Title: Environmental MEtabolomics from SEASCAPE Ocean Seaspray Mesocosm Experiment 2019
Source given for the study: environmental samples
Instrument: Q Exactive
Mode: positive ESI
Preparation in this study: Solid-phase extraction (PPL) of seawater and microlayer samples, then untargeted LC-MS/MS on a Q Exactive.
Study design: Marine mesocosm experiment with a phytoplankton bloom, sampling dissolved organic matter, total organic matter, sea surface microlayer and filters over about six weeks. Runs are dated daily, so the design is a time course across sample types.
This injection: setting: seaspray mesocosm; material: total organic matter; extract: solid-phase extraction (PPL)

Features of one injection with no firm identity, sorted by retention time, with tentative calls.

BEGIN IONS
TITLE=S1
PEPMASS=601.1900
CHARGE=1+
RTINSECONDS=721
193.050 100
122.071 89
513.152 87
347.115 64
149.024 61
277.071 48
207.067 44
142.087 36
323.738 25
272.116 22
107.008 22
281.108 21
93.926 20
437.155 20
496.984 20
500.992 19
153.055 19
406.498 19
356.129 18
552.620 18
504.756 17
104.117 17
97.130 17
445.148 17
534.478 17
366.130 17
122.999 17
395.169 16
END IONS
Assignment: Best ion formula, uncertain: C28H34NaO13+. This scan alone may not settle the call.

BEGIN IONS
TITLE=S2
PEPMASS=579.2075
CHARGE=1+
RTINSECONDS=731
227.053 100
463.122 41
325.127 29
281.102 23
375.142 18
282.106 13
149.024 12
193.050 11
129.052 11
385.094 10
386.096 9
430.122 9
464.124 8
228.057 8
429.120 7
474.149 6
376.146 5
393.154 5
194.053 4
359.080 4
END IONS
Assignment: The ion is C28H35O13+. Another ion of the same compound would help confirm this.

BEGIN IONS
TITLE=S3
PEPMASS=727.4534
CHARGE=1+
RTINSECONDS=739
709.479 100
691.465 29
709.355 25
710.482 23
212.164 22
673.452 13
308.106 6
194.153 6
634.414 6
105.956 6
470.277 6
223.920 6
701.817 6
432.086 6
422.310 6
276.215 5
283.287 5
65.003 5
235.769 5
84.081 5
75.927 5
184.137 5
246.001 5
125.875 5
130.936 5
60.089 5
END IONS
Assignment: Best ion formula, uncertain: C41H63N2O9+. This scan alone may not settle the call.

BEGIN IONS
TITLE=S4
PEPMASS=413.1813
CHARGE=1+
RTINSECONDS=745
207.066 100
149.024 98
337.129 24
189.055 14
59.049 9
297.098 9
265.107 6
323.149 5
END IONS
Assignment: Likely formula C20H28O9 ([M+H]+, ion C20H29O9+).
Peaks:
- 337.129 C17H21O7+
- 323.149 C17H23O6+
- 265.107 C14H17O5+
- 207.066 C11H11O4+
- 189.055 C11H9O3+
- 149.024 C8H5O3+
- 59.049 C3H7O+

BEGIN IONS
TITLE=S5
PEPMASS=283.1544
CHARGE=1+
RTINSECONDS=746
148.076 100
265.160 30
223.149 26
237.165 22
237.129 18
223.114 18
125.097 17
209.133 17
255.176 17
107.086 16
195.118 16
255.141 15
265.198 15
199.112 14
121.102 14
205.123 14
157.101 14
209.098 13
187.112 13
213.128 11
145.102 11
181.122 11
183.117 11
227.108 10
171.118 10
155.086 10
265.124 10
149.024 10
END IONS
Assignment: The ion is C15H23O5+. This scan alone may not settle the call.

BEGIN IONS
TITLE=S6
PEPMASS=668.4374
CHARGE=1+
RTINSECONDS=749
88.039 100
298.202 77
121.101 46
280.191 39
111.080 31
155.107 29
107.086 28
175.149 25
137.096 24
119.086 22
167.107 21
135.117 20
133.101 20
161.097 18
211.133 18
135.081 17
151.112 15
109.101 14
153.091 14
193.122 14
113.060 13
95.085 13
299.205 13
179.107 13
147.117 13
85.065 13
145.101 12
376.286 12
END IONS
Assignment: Best ion formula, uncertain: C36H62NO10+.
Peaks:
- 376.286 C23H38NO3+
- 298.202 C16H28NO4+
- 280.191 C16H26NO3+
- 211.133 C12H19O3+
- 193.122 C12H17O2+
- 179.107 C11H15O2+
- 175.149 C13H19+
- 167.107 C10H15O2+
- 161.097 C11H13O+
- 155.107 C9H15O2+
- 153.091 C9H13O2+
- 151.112 C10H15O+
- 147.117 C11H15+
- 145.101 C11H13+
- 137.096 C9H13O+
- 135.117 C10H15+
- 135.081 C9H11O+
- 133.101 C10H13+
- 121.101 C9H13+
- 119.086 C9H11+
- 113.060 C6H9O2+
- 111.080 C7H11O+
- 109.101 C8H13+
- 107.086 C8H11+
- 95.085 C7H11+
- 88.039 C3H6NO2+
- 85.065 C5H9O+

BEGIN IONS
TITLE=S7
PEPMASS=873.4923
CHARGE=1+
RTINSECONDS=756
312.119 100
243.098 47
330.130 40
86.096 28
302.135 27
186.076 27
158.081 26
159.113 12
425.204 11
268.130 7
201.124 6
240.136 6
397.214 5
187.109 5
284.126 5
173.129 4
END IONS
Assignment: Best ion formula, uncertain: C39H69N8O14+.
Peaks:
- 312.119 C13H18N3O6+
- 284.126 C13H14N7O+
- 243.098 C10H15N2O5+
- 201.124 C9H17N2O3+
- 186.076 C8H12NO4+
- 173.129 C8H17N2O2+
- 159.113 C7H15N2O2+
- 158.081 C7H12NO3+
- 86.096 C5H12N+

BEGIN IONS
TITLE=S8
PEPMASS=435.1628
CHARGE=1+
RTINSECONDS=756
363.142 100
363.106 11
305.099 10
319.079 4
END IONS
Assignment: Likely formula C20H28O9 ([M+Na]+, ion C20H28NaO9+).
Peaks:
- 363.142 C17H24NaO7+
- 363.106 C16H20NaO8+
- 319.079 C14H16NaO7+
- 305.099 C14H18NaO6+

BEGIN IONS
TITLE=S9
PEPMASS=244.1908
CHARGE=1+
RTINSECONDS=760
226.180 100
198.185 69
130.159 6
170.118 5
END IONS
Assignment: [M+H]+ of C13H25NO3; best candidate, uncertain: 5-(dibutylamino)-5-oxopentanoic acid, CCCCN(CCCC)C(=O)CCCC(=O)O.
Possible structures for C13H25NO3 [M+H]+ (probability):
- 5-(dibutylamino)-5-oxopentanoic acid, CCCCN(CCCC)C(=O)CCCC(=O)O, p=52%
- 5-[bis(2-methylpropyl)amino]-5-oxopentanoic acid, CC(C)CN(CC(C)C)C(=O)CCCC(=O)O, p=5%
- none of these, p=43%
Peaks:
- 226.180 C13H24NO2+
- 198.185 C12H24NO+
- 170.118 C9H16NO2+
- 130.159 C8H20N+

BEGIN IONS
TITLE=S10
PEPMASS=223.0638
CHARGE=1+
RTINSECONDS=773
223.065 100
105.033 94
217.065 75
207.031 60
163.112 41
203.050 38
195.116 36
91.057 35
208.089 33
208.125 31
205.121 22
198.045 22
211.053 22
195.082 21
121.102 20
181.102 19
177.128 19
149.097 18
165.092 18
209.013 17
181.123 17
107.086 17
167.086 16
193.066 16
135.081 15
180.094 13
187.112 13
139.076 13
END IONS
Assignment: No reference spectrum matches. No formula scored well. By mass alone: 107.086 C8H11+.

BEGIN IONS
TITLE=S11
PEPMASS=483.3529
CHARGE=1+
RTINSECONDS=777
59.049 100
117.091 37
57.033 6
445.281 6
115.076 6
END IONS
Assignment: [M+H]+ of C24H50O9, probably PPG (8), CC(O)COC(C)COC(C)COC(C)COC(C)COC(C)COC(C)COC(C)CO.
Possible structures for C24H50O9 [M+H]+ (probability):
- PPG (8), CC(O)COC(C)COC(C)COC(C)COC(C)COC(C)COC(C)COC(C)CO, p=73%
- CC(O)COC(C)COC(C)COC(C)COCC(C)OCC(C)OCC(C)OCC(C)O, p=4%
- CC(O)COCC(C)OC(C)(C)OC(C)COCC(C)OC(C)(C)OC(C)COCC(C)O, p=4%
- none of these, p=19%
Peaks:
- 117.091 C6H13O2+
- 115.076 C6H11O2+
- 59.049 C3H7O+
- 57.033 C3H5O+

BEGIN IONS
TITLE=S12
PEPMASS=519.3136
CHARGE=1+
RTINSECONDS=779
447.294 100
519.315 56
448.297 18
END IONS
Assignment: Likely formula C24H48O10 ([M+Na]+, ion C24H48NaO10+).
Possible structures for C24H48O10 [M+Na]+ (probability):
- CC(O)COC(C)COC(C)COC(C)COC(C)COC(C)COC(C)COCCC(=O)O, p=22%
- CC(O)COC(C)COC(C)COC(C)COC(C)COC(C)COC(C)COC(C)C(=O)O (in silico), p=4%
- CCCCCCCOCCOCCOCCOCCOCCOCCOCCOCCC(=O)O, p=3%
- CC(CO)OCC(C)OCC(C)OCC(C)OCC(C)OCC(C)OCC(C)OCCC(=O)O (in silico), p=3%
- none of these, p=68%

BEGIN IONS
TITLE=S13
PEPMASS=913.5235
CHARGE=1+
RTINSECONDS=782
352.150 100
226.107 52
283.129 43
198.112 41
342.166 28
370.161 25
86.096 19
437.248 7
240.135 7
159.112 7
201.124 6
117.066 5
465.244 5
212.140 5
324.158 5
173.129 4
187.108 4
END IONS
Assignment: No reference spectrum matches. No formula scored well. By mass alone: 117.066 C4H9N2O2+, 86.096 C5H12N+. Commonly read as 86.096 (leucine or isoleucine immonium), though other structures fit.

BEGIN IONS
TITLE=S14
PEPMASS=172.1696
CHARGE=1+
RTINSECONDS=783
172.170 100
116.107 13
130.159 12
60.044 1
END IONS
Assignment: [M+H]+ of C10H21NO, probably N,N-Dibutylacetamide, CCCCN(CCCC)C(C)=O.
Possible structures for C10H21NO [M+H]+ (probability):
- N,N-Dibutylacetamide, CCCCN(CCCC)C(C)=O, p=71%
- none of these, p=29%
Peaks:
- 172.170 C10H22NO+ (precursor)
- 130.159 C8H20N+
- 116.107 C6H14NO+ (*N(CCCC)C(C)=O)
- 60.044 C2H6NO+

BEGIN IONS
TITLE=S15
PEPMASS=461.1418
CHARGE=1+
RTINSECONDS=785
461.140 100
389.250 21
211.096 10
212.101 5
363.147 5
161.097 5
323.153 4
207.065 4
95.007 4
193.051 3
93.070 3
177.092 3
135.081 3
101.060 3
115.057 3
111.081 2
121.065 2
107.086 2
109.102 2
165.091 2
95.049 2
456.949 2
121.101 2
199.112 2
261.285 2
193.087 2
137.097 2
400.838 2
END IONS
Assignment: Best ion formula, uncertain: C21H26NaO10+.
Peaks:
- 461.140 C21H26NaO10+ (precursor)
- 211.096 C11H15O4+
- 207.065 C11H11O4+
- 199.112 C14H15O+
- 193.087 C11H13O3+
- 177.092 C11H13O2+
- 165.091 C10H13O2+
- 161.097 C11H13O+
- 137.097 C9H13O+
- 135.081 C9H11O+
- 121.101 C9H13+
- 121.065 C8H9O+
- 111.081 C7H11O+
- 109.102 C8H13+
- 107.086 C8H11+
- 101.060 C5H9O2+
- 95.049 C6H7O+
- 93.070 C7H9+
